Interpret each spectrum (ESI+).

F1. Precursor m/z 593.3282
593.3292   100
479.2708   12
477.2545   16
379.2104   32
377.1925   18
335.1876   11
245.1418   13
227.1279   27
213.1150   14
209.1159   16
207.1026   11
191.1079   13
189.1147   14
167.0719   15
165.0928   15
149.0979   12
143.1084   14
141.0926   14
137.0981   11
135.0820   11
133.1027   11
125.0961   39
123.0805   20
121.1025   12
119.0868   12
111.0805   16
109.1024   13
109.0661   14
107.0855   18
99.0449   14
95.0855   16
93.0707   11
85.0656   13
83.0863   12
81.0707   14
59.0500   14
Ion formula probably C33H45N4O6+. This scan alone may not settle the call. (p = 0.63). RT = 4.0 min.
Structure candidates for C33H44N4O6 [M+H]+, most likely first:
Urobilinogen, CCC1=C(C)C(Cc2[nH]c(Cc3[nH]c(CC4NC(=O)C(C)=C4CC)c(C)c3CCC(=O)O)c(CCC(=O)O)c2C)NC1=O: 0.25
not listed: 0.75
Peaks:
593.3292 precursor
479.2708 C32H35N2O2+ (CH10N2O4 lost)
477.2545 C32H33N2O2+ (CH12N2O4 lost)
377.1925 C21H29O6+
207.1026 C12H15O3+
191.1079 C12H15O2+
119.0868 C9H11+
111.0805 C7H11O+
109.1024 C8H13+
109.0661 C7H9O+
107.0855 C8H11+
99.0449 C5H7O2+
95.0855 C7H11+
93.0707 C7H9+
85.0656 C5H9O+
83.0863 C6H11+
81.0707 C6H9+
59.0500 C3H7O+

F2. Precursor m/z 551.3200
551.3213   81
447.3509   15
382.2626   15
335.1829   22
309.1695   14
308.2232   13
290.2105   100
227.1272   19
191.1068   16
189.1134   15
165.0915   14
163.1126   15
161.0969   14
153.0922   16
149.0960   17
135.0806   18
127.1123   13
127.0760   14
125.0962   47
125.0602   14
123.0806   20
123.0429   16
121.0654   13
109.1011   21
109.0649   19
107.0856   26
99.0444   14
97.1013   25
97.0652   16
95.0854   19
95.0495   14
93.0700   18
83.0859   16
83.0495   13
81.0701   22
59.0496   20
Ion formula probably C30H47O9+. Another ion of the same compound would help confirm this. (p = 0.64). RT = 4.0 min.
Peaks:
551.3213 precursor
335.1829 C19H27O5+
309.1695 C17H25O5+
227.1272 C12H19O4+
191.1068 C12H15O2+
189.1134 C9H17O4+
165.0915 C10H13O2+
163.1126 C11H15O+
161.0969 C11H13O+
153.0922 C9H13O2+
127.1123 C8H15O+
127.0760 C7H11O2+
125.0602 C7H9O2+
123.0429 C7H7O2+
121.0654 C8H9O+
109.1011 C8H13+
109.0649 C7H9O+
107.0856 C8H11+
99.0444 C5H7O2+
97.1013 C7H13+
97.0652 C6H9O+
95.0854 C7H11+
95.0495 C6H7O+
93.0700 C7H9+
83.0859 C6H11+
83.0495 C5H7O+
81.0701 C6H9+
59.0496 C3H7O+

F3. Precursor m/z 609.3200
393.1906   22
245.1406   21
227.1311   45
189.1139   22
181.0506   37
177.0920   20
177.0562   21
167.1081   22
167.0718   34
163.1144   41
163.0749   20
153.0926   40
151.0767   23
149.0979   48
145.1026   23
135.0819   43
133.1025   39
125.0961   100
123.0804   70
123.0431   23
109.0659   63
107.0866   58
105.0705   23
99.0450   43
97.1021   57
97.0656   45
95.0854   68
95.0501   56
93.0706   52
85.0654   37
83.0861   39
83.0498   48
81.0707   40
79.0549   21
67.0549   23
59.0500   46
By mass alone: 167.1081 C10H15O2+, 109.0659 C7H9O+, 107.0866 C8H11+, 105.0705 C8H9+, 99.0450 C5H7O2+, 97.1021 C7H13+, 97.0656 C6H9O+, 95.0854 C7H11+, 95.0501 C6H7O+, 93.0706 C7H9+, 83.0861 C6H11+, 81.0707 C6H9+, 79.0549 C6H7+, 67.0549 C5H7+, 59.0500 C3H7O+. Formula: undetermined. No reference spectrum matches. RT = 4.0 min

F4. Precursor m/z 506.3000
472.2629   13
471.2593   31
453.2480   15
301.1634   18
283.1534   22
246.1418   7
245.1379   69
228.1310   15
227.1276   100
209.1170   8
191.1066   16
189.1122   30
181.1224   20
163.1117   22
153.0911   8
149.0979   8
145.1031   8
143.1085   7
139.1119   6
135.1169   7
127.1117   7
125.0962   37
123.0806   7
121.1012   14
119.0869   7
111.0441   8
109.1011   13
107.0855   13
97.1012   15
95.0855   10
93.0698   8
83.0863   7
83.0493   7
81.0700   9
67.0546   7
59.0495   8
Ion formula probably C24H44NO10+. (p = 0.88). RT = 4.0 min.
Peaks:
471.2593 C24H39O9+ (H2O + NH3 lost)
453.2480 C24H37O8+ (2 H2O + NH3 lost)
301.1634 C15H25O6+
283.1534 C15H23O5+
245.1379 C12H21O5+
227.1276 C12H19O4+
209.1170 C12H17O3+
191.1066 C12H15O2+
189.1122 C9H17O4+
181.1224 C11H17O2+
163.1117 C11H15O+
153.0911 C9H13O2+
139.1119 C9H15O+
135.1169 C10H15+
127.1117 C8H15O+
111.0441 C6H7O2+
109.1011 C8H13+
107.0855 C8H11+
97.1012 C7H13+
95.0855 C7H11+
93.0698 C7H9+
83.0863 C6H11+
83.0493 C5H7O+
81.0700 C6H9+
67.0546 C5H7+
59.0495 C3H7O+

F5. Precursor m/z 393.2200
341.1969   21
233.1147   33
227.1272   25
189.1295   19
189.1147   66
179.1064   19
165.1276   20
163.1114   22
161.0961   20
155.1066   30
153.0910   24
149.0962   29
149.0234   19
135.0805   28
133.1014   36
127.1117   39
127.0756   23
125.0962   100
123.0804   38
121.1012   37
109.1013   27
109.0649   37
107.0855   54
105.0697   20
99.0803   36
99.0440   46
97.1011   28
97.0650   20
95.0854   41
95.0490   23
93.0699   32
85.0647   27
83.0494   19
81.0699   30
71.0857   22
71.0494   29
By mass alone: 133.1014 C10H13+, 109.1013 C8H13+, 107.0855 C8H11+, 105.0697 C8H9+, 97.1011 C7H13+, 95.0854 C7H11+, 93.0699 C7H9+, 81.0699 C6H9+, 71.0857 C5H11+. Formula candidates: C21H33N2O3S+, score 0.15. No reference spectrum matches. RT = 4.0 min

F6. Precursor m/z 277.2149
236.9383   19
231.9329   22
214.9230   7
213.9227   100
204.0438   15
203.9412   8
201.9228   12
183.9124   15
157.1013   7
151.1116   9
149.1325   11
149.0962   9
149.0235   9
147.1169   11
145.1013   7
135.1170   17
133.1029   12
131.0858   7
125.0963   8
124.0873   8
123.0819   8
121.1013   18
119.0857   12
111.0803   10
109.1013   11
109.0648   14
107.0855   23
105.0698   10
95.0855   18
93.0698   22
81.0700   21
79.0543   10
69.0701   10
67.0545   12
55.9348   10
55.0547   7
Composition C18H29O2+; not identified further. RT = 4.0 min

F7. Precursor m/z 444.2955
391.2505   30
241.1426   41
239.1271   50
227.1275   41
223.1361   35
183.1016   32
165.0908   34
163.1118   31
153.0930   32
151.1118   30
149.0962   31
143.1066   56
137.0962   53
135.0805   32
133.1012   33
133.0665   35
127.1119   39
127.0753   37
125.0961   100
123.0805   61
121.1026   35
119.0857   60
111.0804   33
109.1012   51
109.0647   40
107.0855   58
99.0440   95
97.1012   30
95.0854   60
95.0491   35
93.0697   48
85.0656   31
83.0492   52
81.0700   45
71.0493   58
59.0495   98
Ion formula probably C23H42NO7+. Another ion of the same compound would help confirm this. (p = 0.64). RT = 4.0 min.
Peaks:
391.2505 C23H35O5+ (2 H2O + NH3 lost)
241.1426 C13H21O4+
239.1271 C13H19O4+
227.1275 C12H19O4+
183.1016 C10H15O3+
165.0908 C10H13O2+
163.1118 C11H15O+
151.1118 C10H15O+
143.1066 C8H15O2+
137.0962 C9H13O+
133.1012 C10H13+
127.1119 C8H15O+
127.0753 C7H11O2+
119.0857 C9H11+
111.0804 C7H11O+
109.1012 C8H13+
109.0647 C7H9O+
107.0855 C8H11+
99.0440 C5H7O2+
97.1012 C7H13+
95.0854 C7H11+
95.0491 C6H7O+
93.0697 C7H9+
85.0656 C5H9O+
83.0492 C5H7O+
81.0700 C6H9+
71.0493 C4H7O+
59.0495 C3H7O+

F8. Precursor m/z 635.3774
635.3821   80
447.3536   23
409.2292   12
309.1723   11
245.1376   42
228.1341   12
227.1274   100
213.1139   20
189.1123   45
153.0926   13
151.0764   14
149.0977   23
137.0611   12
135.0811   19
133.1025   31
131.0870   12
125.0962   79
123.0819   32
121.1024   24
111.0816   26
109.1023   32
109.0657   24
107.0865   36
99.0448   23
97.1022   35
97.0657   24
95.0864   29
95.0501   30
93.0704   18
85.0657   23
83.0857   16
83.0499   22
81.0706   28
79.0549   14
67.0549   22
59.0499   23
By mass alone: 111.0816 C7H11O+, 109.1023 C8H13+, 109.0657 C7H9O+, 107.0865 C8H11+, 97.1022 C7H13+, 97.0657 C6H9O+, 95.0864 C7H11+, 95.0501 C6H7O+, 93.0704 C7H9+, 85.0657 C5H9O+, 83.0857 C6H11+, 83.0499 C5H7O+, 81.0706 C6H9+, 79.0549 C6H7+, 67.0549 C5H7+, 59.0499 C3H7O+. Formula: undetermined. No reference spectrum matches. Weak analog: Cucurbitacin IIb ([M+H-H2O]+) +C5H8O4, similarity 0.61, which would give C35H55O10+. RT = 4.0 min

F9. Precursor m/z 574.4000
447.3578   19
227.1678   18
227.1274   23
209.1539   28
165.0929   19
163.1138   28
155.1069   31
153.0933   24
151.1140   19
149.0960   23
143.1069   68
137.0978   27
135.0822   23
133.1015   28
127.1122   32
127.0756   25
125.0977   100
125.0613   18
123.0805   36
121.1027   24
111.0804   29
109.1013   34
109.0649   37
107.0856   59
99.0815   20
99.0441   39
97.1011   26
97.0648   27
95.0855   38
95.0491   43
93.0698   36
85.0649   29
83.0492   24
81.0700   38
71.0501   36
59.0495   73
By mass alone: 133.1015 C10H13+, 109.1013 C8H13+, 107.0856 C8H11+, 99.0815 C6H11O+, 97.1011 C7H13+, 95.0855 C7H11+, 93.0698 C7H9+, 81.0700 C6H9+, 71.0501 C4H7O+, 59.0495 C3H7O+. Formula: undetermined. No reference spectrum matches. RT = 4.0 min

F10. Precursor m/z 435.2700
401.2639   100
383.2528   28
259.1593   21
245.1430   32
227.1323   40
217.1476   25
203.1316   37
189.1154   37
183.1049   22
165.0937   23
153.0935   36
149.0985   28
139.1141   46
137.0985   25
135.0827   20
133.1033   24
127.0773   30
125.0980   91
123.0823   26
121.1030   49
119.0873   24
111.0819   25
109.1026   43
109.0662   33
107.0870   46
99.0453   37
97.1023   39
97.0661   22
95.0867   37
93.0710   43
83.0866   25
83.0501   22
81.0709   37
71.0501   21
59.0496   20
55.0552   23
Composition C25H39O6+; not identified further. This scan alone may not settle the call. RT = 4.0 min

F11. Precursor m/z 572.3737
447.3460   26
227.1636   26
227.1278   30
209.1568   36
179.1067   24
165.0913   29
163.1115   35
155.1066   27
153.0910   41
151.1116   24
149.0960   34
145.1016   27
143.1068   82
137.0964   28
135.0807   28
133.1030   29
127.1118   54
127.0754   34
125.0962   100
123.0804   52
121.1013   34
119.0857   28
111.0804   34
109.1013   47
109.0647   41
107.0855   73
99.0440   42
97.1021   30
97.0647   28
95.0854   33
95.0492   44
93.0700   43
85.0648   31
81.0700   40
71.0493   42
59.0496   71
Ion formula probably C30H54NO9+. This spectrum alone may not be enough to confirm it. (p = 0.64). RT = 4.0 min.
Peaks:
447.3460 C28H47O4+ (C2H7NO5 lost)
227.1636 C13H23O3+
227.1278 C12H19O4+
179.1067 C11H15O2+
165.0913 C10H13O2+
163.1115 C11H15O+
155.1066 C9H15O2+
153.0910 C9H13O2+
151.1116 C10H15O+
145.1016 C11H13+
143.1068 C8H15O2+
137.0964 C9H13O+
127.1118 C8H15O+
127.0754 C7H11O2+
119.0857 C9H11+
111.0804 C7H11O+
109.1013 C8H13+
109.0647 C7H9O+
107.0855 C8H11+
99.0440 C5H7O2+
97.1021 C7H13+
97.0647 C6H9O+
95.0854 C7H11+
95.0492 C6H7O+
93.0700 C7H9+
85.0648 C5H9O+
81.0700 C6H9+
71.0493 C4H7O+
59.0496 C3H7O+

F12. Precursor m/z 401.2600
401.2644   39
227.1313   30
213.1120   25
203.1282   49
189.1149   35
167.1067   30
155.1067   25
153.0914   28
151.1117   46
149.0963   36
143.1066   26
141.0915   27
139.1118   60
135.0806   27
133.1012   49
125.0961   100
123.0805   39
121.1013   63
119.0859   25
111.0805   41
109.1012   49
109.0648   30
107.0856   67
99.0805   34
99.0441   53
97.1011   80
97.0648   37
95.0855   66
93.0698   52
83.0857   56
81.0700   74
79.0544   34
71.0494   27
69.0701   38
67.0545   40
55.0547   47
By mass alone: 133.1012 C10H13+, 119.0859 C9H11+, 109.1012 C8H13+, 107.0856 C8H11+, 97.1011 C7H13+, 95.0855 C7H11+, 93.0698 C7H9+, 83.0857 C6H11+, 81.0700 C6H9+, 79.0544 C6H7+, 69.0701 C5H9+, 67.0545 C5H7+, 55.0547 C4H7+. Formula: undetermined. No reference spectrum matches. RT = 4.0 min

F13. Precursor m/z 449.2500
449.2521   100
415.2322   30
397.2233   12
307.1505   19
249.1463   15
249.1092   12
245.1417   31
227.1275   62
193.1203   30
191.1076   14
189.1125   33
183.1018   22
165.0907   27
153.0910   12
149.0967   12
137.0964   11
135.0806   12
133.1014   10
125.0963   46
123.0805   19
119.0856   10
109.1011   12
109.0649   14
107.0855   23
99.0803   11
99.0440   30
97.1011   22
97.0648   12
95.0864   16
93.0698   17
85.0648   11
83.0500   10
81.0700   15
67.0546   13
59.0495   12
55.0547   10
C23H38NaO7+; most likely C23H38O7 as [M+Na]+. No structure assigned. This scan alone may not settle the call. (p = 0.72). RT = 4.0 min.
Peaks:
449.2521 precursor
397.2233 C21H33O7+ (C2H5Na lost)
307.1505 C15H24NaO5+ (C8H14O2 lost)
249.1092 C12H18NaO4+
227.1275 C12H19O4+
193.1203 C10H18NaO2+
191.1076 C12H15O2+
189.1125 C9H17O4+
183.1018 C10H15O3+
165.0907 C10H13O2+
153.0910 C9H13O2+
137.0964 C9H13O+
133.1014 C10H13+
119.0856 C9H11+
109.1011 C8H13+
109.0649 C7H9O+
107.0855 C8H11+
99.0803 C6H11O+
99.0440 C5H7O2+
97.1011 C7H13+
97.0648 C6H9O+
95.0864 C7H11+
93.0698 C7H9+
85.0648 C5H9O+
83.0500 C5H7O+
81.0700 C6H9+
67.0546 C5H7+
59.0495 C3H7O+
55.0547 C4H7+

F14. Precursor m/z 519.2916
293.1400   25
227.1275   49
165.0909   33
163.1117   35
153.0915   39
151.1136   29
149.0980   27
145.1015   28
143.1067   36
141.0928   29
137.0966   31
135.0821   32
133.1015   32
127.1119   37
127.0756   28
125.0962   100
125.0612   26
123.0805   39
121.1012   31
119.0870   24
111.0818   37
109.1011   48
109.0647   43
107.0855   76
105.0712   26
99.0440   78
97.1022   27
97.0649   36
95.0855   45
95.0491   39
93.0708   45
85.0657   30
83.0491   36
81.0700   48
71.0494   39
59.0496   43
Ion formula probably C27H44NaO8+. This scan alone may not settle the call. (p = 0.69). RT = 4.0 min.
Peaks:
293.1400 C16H21O5+
227.1275 C12H19O4+
165.0909 C10H13O2+
163.1117 C11H15O+
153.0915 C9H13O2+
145.1015 C11H13+
143.1067 C8H15O2+
137.0966 C9H13O+
133.1015 C10H13+
127.1119 C8H15O+
127.0756 C7H11O2+
111.0818 C7H11O+
109.1011 C8H13+
109.0647 C7H9O+
107.0855 C8H11+
105.0712 C8H9+
99.0440 C5H7O2+
97.1022 C7H13+
97.0649 C6H9O+
95.0855 C7H11+
95.0491 C6H7O+
93.0708 C7H9+
85.0657 C5H9O+
83.0491 C5H7O+
81.0700 C6H9+
71.0494 C4H7O+
59.0496 C3H7O+

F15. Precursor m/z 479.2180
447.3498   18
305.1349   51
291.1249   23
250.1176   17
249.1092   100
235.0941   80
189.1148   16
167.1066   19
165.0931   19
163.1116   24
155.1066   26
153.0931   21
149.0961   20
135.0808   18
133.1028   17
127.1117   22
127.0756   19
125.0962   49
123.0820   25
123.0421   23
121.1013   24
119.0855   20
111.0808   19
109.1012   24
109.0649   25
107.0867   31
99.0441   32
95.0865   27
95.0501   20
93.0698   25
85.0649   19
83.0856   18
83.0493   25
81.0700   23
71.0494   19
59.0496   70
By mass alone: 119.0855 C9H11+, 109.1012 C8H13+, 107.0867 C8H11+, 95.0865 C7H11+, 95.0501 C6H7O+, 93.0698 C7H9+, 83.0856 C6H11+, 81.0700 C6H9+, 59.0496 C3H7O+. Formula candidates: C27H31N2O6+, score 0.11. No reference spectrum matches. RT = 4.0 min

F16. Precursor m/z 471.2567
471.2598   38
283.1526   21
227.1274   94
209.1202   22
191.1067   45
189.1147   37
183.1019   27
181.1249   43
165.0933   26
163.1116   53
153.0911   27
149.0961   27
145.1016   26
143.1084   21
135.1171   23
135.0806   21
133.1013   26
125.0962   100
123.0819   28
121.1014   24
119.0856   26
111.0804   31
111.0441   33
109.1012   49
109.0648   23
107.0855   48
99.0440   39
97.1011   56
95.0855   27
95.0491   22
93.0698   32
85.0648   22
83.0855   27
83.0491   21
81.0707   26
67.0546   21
Ion formula probably C24H39O9+. (p = 0.88). RT = 4.0 min.
Peaks:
471.2598 precursor
283.1526 C15H23O5+ (C9H16O4 lost)
227.1274 C12H19O4+
191.1067 C12H15O2+
183.1019 C10H15O3+
163.1116 C11H15O+
153.0911 C9H13O2+
145.1016 C11H13+
135.1171 C10H15+
133.1013 C10H13+
119.0856 C9H11+
111.0804 C7H11O+
111.0441 C6H7O2+
109.1012 C8H13+
109.0648 C7H9O+
107.0855 C8H11+
99.0440 C5H7O2+
97.1011 C7H13+
95.0855 C7H11+
95.0491 C6H7O+
93.0698 C7H9+
85.0648 C5H9O+
83.0855 C6H11+
83.0491 C5H7O+
81.0707 C6H9+
67.0546 C5H7+

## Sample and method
Organism: Homo sapiens
Acquired on: Q Exactive
Preparation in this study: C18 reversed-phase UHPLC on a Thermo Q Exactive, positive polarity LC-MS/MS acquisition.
Method: C18 RP-UHPLC, positive mode, Q Exactive
Material: feces
Data set: ONR HumanStudy
